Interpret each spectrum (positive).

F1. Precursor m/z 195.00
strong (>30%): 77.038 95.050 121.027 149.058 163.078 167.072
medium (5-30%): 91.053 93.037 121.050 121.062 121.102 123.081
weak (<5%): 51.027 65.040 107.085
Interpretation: Unassigned. Retention 18.8 min.

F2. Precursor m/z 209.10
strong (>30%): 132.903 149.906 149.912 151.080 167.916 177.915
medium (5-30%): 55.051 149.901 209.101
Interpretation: Reads as inorganic or metal-containing ion. Estimated probability 0.80. Retention 18.8 min.

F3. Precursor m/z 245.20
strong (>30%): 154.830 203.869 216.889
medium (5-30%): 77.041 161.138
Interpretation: Reads as inorganic or metal-containing ion. This scan alone may not settle the call. Estimated probability 0.78. Retention 18.8 min.

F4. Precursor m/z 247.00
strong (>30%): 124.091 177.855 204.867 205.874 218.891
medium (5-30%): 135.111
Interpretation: Reads as inorganic or metal-containing ion. This scan alone may not settle the call. Estimated probability 0.78. Retention 18.8 min.

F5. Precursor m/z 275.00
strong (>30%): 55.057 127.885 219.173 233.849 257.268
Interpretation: Reads as inorganic or metal-containing ion. This scan alone may not settle the call. Estimated probability 0.78. Retention 18.8 min.

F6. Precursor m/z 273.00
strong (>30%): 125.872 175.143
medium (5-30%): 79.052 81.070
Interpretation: Reads as inorganic or metal-containing ion. This scan alone may not settle the call. Estimated probability 0.78. Retention 18.8 min.

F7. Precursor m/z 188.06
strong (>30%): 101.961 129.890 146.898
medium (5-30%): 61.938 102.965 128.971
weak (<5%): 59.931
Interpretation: Reads as inorganic or metal-containing ion. Estimated probability 0.80. Retention 18.8 min.

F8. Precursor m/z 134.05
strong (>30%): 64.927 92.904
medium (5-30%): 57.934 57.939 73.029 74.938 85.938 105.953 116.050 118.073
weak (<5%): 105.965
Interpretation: Reads as inorganic or metal-containing ion. Estimated probability 0.80. Retention 18.8 min.

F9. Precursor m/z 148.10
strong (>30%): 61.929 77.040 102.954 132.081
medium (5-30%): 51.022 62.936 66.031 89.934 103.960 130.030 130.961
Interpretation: Reads as inorganic or metal-containing ion. Estimated probability 0.80. Retention 18.8 min.

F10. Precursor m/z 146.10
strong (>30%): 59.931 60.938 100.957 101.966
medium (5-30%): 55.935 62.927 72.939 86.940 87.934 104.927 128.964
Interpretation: Reads as inorganic or metal-containing ion. Estimated probability 0.80. Retention 18.8 min.

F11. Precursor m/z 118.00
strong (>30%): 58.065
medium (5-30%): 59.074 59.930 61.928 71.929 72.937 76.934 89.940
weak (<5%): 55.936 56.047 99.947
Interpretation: Reads as inorganic or metal-containing ion. This scan alone may not settle the call. Estimated probability 0.78. Retention 18.8 min.

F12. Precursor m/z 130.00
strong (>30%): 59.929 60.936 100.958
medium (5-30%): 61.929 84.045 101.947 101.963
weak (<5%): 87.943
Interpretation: Reads as inorganic or metal-containing ion. Estimated probability 0.80. Retention 18.9 min.

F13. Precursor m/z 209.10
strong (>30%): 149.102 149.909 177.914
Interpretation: Reads as inorganic or metal-containing ion. This scan alone may not settle the call. Estimated probability 0.78. Retention 18.9 min.

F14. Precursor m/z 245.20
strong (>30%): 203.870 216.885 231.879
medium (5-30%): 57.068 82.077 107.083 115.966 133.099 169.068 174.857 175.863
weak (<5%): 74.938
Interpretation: Reads as inorganic or metal-containing ion. This scan alone may not settle the call. Estimated probability 0.78. Retention 18.9 min.

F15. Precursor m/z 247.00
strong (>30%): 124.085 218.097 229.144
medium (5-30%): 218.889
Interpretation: Reads as inorganic or metal-containing ion. This scan alone may not settle the call. Estimated probability 0.78. Retention 18.9 min.

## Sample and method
Sample origin: Mus musculus
Instrument: ABI Sciex 5600 TripleTOF
This injection: material: serum; genotype: Ahr heterozygous (Ahr+/-); treatment: none (chow diet); chromatography: Reversed phase; ACQUITY UPLC BEH C18 (100 x 2.1mm,1.7um)
Study: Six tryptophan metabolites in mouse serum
